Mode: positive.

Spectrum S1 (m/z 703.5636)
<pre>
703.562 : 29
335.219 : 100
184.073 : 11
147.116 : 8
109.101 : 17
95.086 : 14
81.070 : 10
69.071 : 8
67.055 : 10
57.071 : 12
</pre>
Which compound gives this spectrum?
Best ion formula, uncertain: C45H76NaO4+. It comes off at 22.1 min.

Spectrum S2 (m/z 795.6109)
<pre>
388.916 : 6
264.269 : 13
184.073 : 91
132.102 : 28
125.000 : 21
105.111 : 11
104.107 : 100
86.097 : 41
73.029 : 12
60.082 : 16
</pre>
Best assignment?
Low-mass fragments fit 104.107 C5H14NO+, 86.097 C5H12N+, 73.029 C3H5O2+. It comes off at 22.2 min.

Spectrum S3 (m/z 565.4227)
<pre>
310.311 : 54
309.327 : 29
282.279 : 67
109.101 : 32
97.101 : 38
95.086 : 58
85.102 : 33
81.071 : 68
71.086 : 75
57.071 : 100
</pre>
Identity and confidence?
Low-mass fragments fit 97.101 C7H13+, 95.086 C7H11+, 85.102 C6H13+, 81.071 C6H9+. It comes off at 22.4 min.

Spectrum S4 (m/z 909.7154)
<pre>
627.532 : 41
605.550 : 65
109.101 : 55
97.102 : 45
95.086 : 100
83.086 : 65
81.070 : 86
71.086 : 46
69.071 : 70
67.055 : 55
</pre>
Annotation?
Best ion formula, uncertain: C55H98NaO8+. It comes off at 22.5 min.
Peaks: 605.550: C37H74NaO4+; 109.101: C8H13+; 97.102: C7H13+; 95.086: C7H11+; 83.086: C6H11+; 81.070: C6H9+; 71.086: C5H11+; 69.071: C5H9+; 67.055: C5H7+

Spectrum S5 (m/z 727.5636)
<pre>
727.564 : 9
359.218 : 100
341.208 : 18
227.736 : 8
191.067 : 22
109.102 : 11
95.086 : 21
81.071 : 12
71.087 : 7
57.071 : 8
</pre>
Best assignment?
Low-mass fragments fit 109.102 C8H13+, 95.086 C7H11+, 81.071 C6H9+. It comes off at 22.5 min.

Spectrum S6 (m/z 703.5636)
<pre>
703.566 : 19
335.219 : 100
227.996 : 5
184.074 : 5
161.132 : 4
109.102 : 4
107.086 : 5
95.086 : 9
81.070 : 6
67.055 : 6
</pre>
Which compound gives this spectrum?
Best ion formula, uncertain: C45H76NaO4+. It comes off at 22.7 min.

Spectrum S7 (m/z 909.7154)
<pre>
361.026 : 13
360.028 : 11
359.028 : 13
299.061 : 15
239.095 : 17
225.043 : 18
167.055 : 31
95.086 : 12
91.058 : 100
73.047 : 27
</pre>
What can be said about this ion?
Low-mass fragments fit 95.086 C7H11+. It comes off at 22.9 min.

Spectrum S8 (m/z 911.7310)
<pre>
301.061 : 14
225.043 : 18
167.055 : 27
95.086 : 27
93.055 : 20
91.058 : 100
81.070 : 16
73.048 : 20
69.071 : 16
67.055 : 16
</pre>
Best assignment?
Low-mass fragments fit 95.086 C7H11+, 93.055 C3H9O3+, 81.070 C6H9+. It comes off at 22.9 min.

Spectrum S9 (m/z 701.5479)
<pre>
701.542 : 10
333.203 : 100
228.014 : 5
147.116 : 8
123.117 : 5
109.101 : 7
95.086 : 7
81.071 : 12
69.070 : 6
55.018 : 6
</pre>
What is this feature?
Low-mass fragments fit 109.101 C8H13+, 95.086 C7H11+, 69.070 C5H9+, 55.018 C3H3O+. It comes off at 22.9 min.

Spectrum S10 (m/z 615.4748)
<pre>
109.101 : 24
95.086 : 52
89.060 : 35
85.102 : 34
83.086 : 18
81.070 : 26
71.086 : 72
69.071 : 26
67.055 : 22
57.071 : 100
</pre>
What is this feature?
Low-mass fragments fit 95.086 C7H11+, 89.060 C4H9O2+, 85.102 C6H13+, 83.086 C6H11+, 81.070 C6H9+, 71.086 C5H11+, 69.071 C5H9+, 67.055 C5H7+. It comes off at 23.1 min.

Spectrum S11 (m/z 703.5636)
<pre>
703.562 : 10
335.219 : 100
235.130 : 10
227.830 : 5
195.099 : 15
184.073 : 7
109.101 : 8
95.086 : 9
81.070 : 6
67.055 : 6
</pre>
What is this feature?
Low-mass fragments fit 109.101 C8H13+, 95.086 C7H11+, 81.070 C6H9+. It comes off at 23.1 min.

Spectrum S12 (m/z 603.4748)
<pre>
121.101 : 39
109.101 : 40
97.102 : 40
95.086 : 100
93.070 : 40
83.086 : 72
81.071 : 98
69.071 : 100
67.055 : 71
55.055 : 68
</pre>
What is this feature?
Low-mass fragments fit 109.101 C8H13+, 97.102 C7H13+, 95.086 C7H11+, 93.070 C7H9+, 83.086 C6H11+, 81.071 C6H9+, 69.071 C5H9+. It comes off at 23.2 min.

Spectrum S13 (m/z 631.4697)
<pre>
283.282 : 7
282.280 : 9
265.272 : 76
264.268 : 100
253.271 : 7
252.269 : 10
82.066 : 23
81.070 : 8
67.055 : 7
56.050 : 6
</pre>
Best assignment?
Low-mass fragments fit 82.066 C5H8N+, 81.070 C6H9+, 67.055 C5H7+. It comes off at 23.2 min.

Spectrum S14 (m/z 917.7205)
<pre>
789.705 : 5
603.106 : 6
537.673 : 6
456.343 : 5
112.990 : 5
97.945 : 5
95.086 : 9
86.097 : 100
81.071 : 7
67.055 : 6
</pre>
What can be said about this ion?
Low-mass fragments fit 95.086 C7H11+, 86.097 C5H12N+, 81.071 C6H9+, 67.055 C5H7+. It comes off at 23.3 min.

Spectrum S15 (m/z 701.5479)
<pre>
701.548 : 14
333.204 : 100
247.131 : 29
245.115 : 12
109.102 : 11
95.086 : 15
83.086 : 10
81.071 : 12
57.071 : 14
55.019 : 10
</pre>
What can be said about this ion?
Best ion formula, uncertain: C45H74NaO4+. It comes off at 23.4 min.
Peaks: 701.548: C45H74NaO4+ (precursor); 247.131: C13H20NaO3+; 245.115: C13H18NaO3+; 109.102: C8H13+; 95.086: C7H11+; 83.086: C6H11+; 81.071: C6H9+; 57.071: C4H9+; 55.019: C3H3O+

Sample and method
Sample origin: Homo sapiens
Acquired on: Q Exactive Plus
Study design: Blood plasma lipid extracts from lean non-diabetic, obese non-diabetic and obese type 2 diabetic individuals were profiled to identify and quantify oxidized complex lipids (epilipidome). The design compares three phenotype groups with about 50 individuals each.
Extract: MTBE/methanol
Material: blood plasma
Project: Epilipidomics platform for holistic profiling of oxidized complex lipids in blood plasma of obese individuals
